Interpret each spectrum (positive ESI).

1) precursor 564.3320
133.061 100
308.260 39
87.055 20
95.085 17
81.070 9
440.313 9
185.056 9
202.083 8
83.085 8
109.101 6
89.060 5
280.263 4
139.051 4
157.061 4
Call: Low-mass fragments fit 109.101 C8H13+, 95.085 C7H11+, 87.055 C3H7N2O+, 83.085 C6H11+, 81.070 C6H9+. Eluted at 9.8 min.

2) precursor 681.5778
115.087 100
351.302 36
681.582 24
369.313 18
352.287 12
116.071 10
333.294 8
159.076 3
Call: [M+H]+ of C40H76N2O6; a weak lead is CCCCCCCCCCCCCC(CC(=O)NC(CCCN)C(=O)O)OC(=O)CC(O)CCCCCCCC1CC1CCCCCC or something close to it. (p = 0.52). Eluted at 9.9 min.
Peak assignments: 681.582: C40H77N2O6+ precursor | 352.287: C24H36N2+• | 116.071: C5H10NO2+ | 115.087: C5H11N2O+
Structure candidates for C40H76N2O6 [M+H]+, most likely first: CCCCCCCCCCCCCC(CC(=O)NC(CCCN)C(=O)O)OC(=O)C(O)CCCCCCCCC1CC1CCCCCC (0.30) | CCCCCCCCCCCCCC(CC(=O)NC(CCCN)C(=O)O)OC(=O)CC(O)CCCCCCCC1CC1CCCCCC (0.30) | not listed (0.40)

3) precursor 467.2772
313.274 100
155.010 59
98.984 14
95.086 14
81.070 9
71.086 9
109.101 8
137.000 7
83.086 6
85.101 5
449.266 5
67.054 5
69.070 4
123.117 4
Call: Tentative composition C22H44O8P+. (p = 0.68). Eluted at 9.9 min.
Peak assignments: 449.266: C22H42O7P+ loss of H2O | 313.274: C19H37O3+ | 155.010: C3H8O5P+ | 137.000: C3H6O4P+ | 109.101: C8H13+ | 98.984: H4O4P+ | 95.086: C7H11+ | 85.101: C6H13+ | 83.086: C6H11+ | 81.070: C6H9+ | 71.086: C5H11+ | 67.054: C5H7+

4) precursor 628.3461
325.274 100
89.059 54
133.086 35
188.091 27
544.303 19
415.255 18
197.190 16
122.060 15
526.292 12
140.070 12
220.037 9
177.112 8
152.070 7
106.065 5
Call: Low-mass fragments fit 106.065 C7H8N+, 89.059 C4H9O2+. Commonly read as 89.059 (polyethylene glycol unit), though other structures fit. Tentative formulas, best first: C28H55NO12P+, score 0.32; C33H51NNaO9+, score 0.08. Eluted at 9.9 min.

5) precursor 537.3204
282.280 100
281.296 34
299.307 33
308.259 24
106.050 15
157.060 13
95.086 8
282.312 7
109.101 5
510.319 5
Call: Low-mass fragments fit 157.060 C6H9N2O3+, 106.050 C3H8NO3+, 95.086 C7H11+. Eluted at 10.0 min.

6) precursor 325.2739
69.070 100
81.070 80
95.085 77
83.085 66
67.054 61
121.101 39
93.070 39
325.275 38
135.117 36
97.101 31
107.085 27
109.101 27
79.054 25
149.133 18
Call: Ion C20H37O3+, likely [M+H-H2O]+ of C20H38O4; structure open. (p = 0.89). Eluted at 10.0 min.
Peak assignments: 325.275: C20H37O3+ precursor | 149.133: C11H17+ | 135.117: C10H15+ | 121.101: C9H13+ | 109.101: C8H13+ | 107.085: C8H11+ | 97.101: C7H13+ | 95.085: C7H11+ | 93.070: C7H9+ | 83.085: C6H11+ | 81.070: C6H9+ | 79.054: C6H7+ | 69.070: C5H9+ | 67.054: C5H7+

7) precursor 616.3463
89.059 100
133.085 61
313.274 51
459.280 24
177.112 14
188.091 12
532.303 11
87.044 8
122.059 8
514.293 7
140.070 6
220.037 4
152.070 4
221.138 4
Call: Ion C27H55NO12P+, likely [M+H]+ of C27H54NO12P; structure open. (p = 0.77). Eluted at 10.1 min.
Peak assignments: 532.303: C26H47NO8P+ loss of CH8O4 | 514.293: C26H45NO7P+ | 313.274: C19H37O3+ | 220.037: C7H11NO5P+ | 188.091: C8H14NO4+ | 177.112: C8H17O4+ | 152.070: C8H10NO2+ | 140.070: C7H10NO2+ | 122.059: C7H8NO+ | 89.059: C4H9O2+ | 87.044: C4H7O2+
Structure candidates for C27H54NO12P [M+H]+, most likely first: CCCCCCCCCCCCCCCC(=O)OCC(O)COP(=O)(O)OCCNCC1(O)OCC(O)C(O)C1O (0.12) | not listed (0.88)

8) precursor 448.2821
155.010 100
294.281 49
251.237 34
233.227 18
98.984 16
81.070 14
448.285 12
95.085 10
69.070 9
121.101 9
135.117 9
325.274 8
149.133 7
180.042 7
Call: Tentative composition C22H43NO6P+. This ion alone may not settle the call. (p = 0.62). Eluted at 10.1 min.
Peak assignments: 448.285: C22H43NO6P+ precursor | 325.274: C20H37O3+ | 251.237: C17H31O+ | 233.227: C17H29+ | 180.042: C5H11NO4P+ | 155.010: C3H8O5P+ | 149.133: C11H17+ | 135.117: C10H15+ | 121.101: C9H13+ | 98.984: H4O4P+ | 95.085: C7H11+ | 81.070: C6H9+ | 69.070: C5H9+

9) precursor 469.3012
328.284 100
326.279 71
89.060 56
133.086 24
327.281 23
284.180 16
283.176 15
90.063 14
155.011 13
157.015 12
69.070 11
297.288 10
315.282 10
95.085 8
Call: Tentative composition C22H45O10+. Possibly formed in the source. Eluted at 10.1 min.

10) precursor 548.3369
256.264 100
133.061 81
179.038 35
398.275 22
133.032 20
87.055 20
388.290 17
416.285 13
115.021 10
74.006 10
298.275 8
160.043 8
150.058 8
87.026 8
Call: Tentative composition C26H50N3O7S+. (p = 0.77). Eluted at 10.2 min.
Peak assignments: 416.285: C25H40N2OS+• | 398.275: C25H38N2S+• | 388.290: C24H40N2S+• | 298.275: C18H36NO2+ | 256.264: C16H34NO+ | 179.038: C6H11O4S+ | 160.043: C6H10NO2S+ | 150.058: C5H12NO2S+ | 133.061: C4H9N2O3+ | 133.032: C5H9O2S+ | 115.021: C5H7OS+ | 87.055: C3H7N2O+ | 87.026: C4H7S+ | 74.006: C2H4NS+

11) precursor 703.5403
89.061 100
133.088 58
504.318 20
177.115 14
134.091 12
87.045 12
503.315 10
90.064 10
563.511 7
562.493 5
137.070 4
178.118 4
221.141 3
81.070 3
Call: Tentative composition C35H76NO12+. What was isolated is the M+1 isotope of that ion. Eluted at 10.2 min.

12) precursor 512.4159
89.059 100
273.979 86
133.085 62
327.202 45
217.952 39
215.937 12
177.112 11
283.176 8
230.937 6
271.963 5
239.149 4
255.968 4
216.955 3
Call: Ion C26H58NO8+, likely [M+NH4]+ of C26H54O8; structure open. Class: Organooxygen compounds. (p = 0.89). Eluted at 10.2 min.
Peak assignments: 327.202: C14H31O8+ | 283.176: C12H27O7+ | 239.149: C10H23O6+ | 177.112: C8H17O4+ | 89.059: C4H9O2+
Structure candidates for C26H54O8 [M+NH4]+, most likely first: Dodecylheptaglycol, CCCCCCCCCCCCOCCOCCOCCOCCOCCOCCOCCO (0.30) | CCCCCCCCCCC(C)OCCOCCOCCOCCOCCOCCOCCO (in silico) (0.05) | not listed (0.65)

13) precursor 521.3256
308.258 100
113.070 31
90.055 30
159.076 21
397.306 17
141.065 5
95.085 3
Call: Ion C25H49N2O7S+, likely [M+H]+ of C25H48N2O7S; structure open. A better scan would help confirm this. (p = 0.72). Eluted at 10.2 min.
Peak assignments: 397.306: C22H41N2O4+ | 308.258: C19H34NO2+ | 159.076: C6H11N2O3+ | 141.065: C6H9N2O2+ | 113.070: C5H9N2O+ | 90.055: C3H8NO2+
Structure candidates for C25H48N2O7S [M+H]+, most likely first: CCCCCCCCCCCCCCCC(=O)NC(CSCC(O)CO)C(=O)NC(CO)C(=O)O (0.34) | CCCCCCCCCCCCCCCC(=O)OC(CO)CSCC(N)C(=O)NC(CO)C(=O)O (0.05) | CCCCCCCCCCCCCCCC(=O)OCC(O)CSCC(N)C(=O)NC(CO)C(=O)O (0.05) | not listed (0.56)

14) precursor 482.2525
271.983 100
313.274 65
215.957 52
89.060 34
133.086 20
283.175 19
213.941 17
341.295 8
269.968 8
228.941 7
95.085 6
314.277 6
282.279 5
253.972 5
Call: Low-mass fragments fit 95.085 C7H11+, 89.060 C4H9O2+. Commonly read as 89.060 (polyethylene glycol unit), though other structures fit. Eluted at 10.2 min.

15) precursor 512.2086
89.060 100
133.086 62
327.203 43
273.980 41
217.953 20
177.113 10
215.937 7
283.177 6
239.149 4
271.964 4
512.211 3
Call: Low-mass fragments fit 89.060 C4H9O2+. Commonly read as 89.060 (polyethylene glycol unit), though other structures fit. Eluted at 10.3 min.

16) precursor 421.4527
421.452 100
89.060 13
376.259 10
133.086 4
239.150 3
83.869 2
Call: Low-mass fragments fit 89.060 C4H9O2+. Commonly read as 89.060 (polyethylene glycol unit), though other structures fit. Eluted at 10.4 min.

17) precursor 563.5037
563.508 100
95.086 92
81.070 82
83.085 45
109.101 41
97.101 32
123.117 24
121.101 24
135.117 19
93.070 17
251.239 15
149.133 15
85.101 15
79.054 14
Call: Tentative formulas, best first: C36H67O4+, score 0.90. If C36H67O4+: main product ions: 149.133 C11H17+, 135.117 C10H15+, 123.117 C9H15+, 121.101 C9H13+, 109.101 C8H13+, 97.101 C7H13+, 95.086 C7H11+, 93.070 C7H9+, 85.101 C6H13+, 83.085 C6H11+, 81.070 C6H9+, 79.054 C6H7+. Eluted at 10.6 min.

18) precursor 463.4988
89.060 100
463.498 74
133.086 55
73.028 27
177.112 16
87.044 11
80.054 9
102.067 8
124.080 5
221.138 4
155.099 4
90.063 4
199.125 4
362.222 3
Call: Low-mass fragments fit 89.060 C4H9O2+, 87.044 C4H7O2+, 73.028 C3H5O2+. Commonly read as 89.060 (polyethylene glycol unit), though other structures fit. Eluted at 10.7 min.

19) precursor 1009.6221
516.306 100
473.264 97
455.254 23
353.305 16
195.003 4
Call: Tentatively the lipid LPE 19:1 (C24H48NO7P, [2M+Na]+). This ion alone may not settle the call. (p = 0.66). Eluted at 10.8 min.
Peak assignments: 516.306: C24H48NNaO7P+

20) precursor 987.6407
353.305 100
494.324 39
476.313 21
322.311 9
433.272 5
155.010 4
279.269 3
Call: Tentative composition C48H97N2O14P2+. (p = 0.83). Eluted at 10.8 min.
Peak assignments: 476.313: C24H47NO6P+ | 353.305: C22H41O3+ | 322.311: C21H40NO+

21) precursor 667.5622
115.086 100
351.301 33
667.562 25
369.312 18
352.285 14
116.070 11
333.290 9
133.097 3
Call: Ion C39H75N2O6+, likely [M+H]+ of C39H74N2O6; structure open. Class: Carboxylic acids and derivatives. (p = 0.85). Eluted at 10.8 min.
Peak assignments: 667.562: C39H75N2O6+ precursor | 369.312: C21H41N2O3+ | 352.285: C21H38NO3+ | 351.301: C21H39N2O2+ | 333.290: C21H37N2O+ | 116.070: C5H10NO2+ | 115.086: C5H11N2O+
Structure candidates for C39H74N2O6 [M+H]+, most likely first: CCCCCCC=CCCCCCCCC(O)CC(=O)OC(CCCCCCCCCCCCC)CC(=O)NC(CCCN)C(=O)O (in silico) (0.11) | not listed (0.89)

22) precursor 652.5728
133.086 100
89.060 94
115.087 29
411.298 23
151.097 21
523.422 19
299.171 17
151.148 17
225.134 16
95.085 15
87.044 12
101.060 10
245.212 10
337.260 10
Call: Low-mass fragments fit 151.148 C11H19+, 151.097 C6H15O4+, 115.087 C5H11N2O+, 101.060 C5H9O2+, 95.085 C7H11+, 89.060 C4H9O2+, 87.044 C4H7O2+. Commonly read as 89.060 (polyethylene glycol unit), though other structures fit. Eluted at 10.9 min.

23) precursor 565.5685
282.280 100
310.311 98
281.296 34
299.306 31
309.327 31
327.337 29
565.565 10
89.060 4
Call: Likely N-[2-(hexadecanoylamino)ethyl]octadecanamide, CCCCCCCCCCCCCCCCCC(=O)NCCNC(=O)CCCCCCCCCCCCCCC or a close isomer (C36H72N2O2, [M+H]+). Class: Fatty Acyls. (p = 0.73). Eluted at 10.9 min.
Peak assignments: 565.565: C36H73N2O2+ precursor | 327.337: C20H43N2O+ | 310.311: C20H40NO+ | 309.327: C20H41N2+ | 299.306: C18H39N2O+ | 282.280: C18H36NO+ | 281.296: C18H37N2+
Structure candidates for C36H72N2O2 [M+H]+, most likely first: N-[2-(hexadecanoylamino)ethyl]octadecanamide, CCCCCCCCCCCCCCCCCC(=O)NCCNC(=O)CCCCCCCCCCCCCCC (0.73) | not listed (0.27)

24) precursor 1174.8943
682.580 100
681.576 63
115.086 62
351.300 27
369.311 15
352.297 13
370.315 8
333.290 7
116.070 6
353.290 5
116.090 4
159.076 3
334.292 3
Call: Low-mass fragments fit 116.070 C5H10NO2+, 115.086 C5H11N2O+. Eluted at 10.9 min.

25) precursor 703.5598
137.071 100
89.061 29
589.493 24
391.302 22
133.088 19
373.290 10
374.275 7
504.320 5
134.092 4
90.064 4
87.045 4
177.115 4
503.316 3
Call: [M+Na]+ of C40H76N2O6; a weak lead is CCCCCCCCCCCCCC(CC(=O)NC(CCCN)C(=O)O)OC(=O)CC(O)CCCCCCCC1CC1CCCCCC or something close to it. Class: Carboxylic acids and derivatives. This ion alone may not settle the call. (p = 0.52). Eluted at 10.9 min.
Peak assignments: 373.290: C28H37+ | 137.071: C7H9N2O+

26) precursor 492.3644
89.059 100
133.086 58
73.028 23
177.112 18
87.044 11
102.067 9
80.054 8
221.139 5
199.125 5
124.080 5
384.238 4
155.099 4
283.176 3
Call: Low-mass fragments fit 89.059 C4H9O2+, 87.044 C4H7O2+, 73.028 C3H5O2+. Commonly read as 89.059 (polyethylene glycol unit), though other structures fit. Eluted at 10.9 min.

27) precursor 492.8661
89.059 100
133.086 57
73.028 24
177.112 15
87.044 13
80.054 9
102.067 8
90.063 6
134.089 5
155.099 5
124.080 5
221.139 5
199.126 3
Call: Low-mass fragments fit 89.059 C4H9O2+, 87.044 C4H7O2+, 73.028 C3H5O2+. Commonly read as 89.059 (polyethylene glycol unit), though other structures fit. Eluted at 10.9 min.

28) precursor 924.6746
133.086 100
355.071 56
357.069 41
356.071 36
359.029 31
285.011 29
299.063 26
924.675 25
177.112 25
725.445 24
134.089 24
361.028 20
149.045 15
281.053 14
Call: Unassigned. Eluted at 11.0 min.

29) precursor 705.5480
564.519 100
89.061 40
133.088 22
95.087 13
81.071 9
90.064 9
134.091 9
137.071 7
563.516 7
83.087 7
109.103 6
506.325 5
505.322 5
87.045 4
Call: Tentative composition C34H77N2O12+. This ion alone may not settle the call. Eluted at 11.0 min.

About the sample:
Organism or sample type: Burkholderia
Acquired on: Orbitrap ID-X
Extract: methanol pellet extraction
Method: Orbitrap ID-X LC-MS/MS
Data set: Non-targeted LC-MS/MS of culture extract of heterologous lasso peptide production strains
